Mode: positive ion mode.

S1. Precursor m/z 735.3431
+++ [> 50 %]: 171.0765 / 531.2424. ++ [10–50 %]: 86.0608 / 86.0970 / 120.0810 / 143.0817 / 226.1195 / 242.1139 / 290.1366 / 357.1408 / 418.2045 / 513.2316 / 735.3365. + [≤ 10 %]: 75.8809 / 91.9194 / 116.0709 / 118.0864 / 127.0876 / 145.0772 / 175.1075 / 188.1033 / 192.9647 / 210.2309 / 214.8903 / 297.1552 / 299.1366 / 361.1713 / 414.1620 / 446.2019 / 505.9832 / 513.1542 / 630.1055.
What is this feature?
Low-mass fragments fit 171.0765 C7H11N2O3+, 143.0817 C6H11N2O2+, 120.0810 C8H10N+, 118.0864 C5H12NO2+, 116.0709 C5H10NO2+, 86.0970 C5H12N+, 86.0608 C4H8NO+. Often a marker: 86.0970 (leucine or isoleucine immonium); isomers are possible. No confident formula. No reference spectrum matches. Eluted at 30 s.

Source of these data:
Source: Alteromonas
Acquired on: Q Exactive
Preparation in this study: Culture extracts, PPL solid-phase extraction, with or without acidification to pH 2; Q Exactive DDA-MS/MS, native ESI with or without post-column iron addition.
Genotype: wild type
Method: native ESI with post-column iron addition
Medium: iron-free medium
Extract: PPL SPE, not acidified
Title: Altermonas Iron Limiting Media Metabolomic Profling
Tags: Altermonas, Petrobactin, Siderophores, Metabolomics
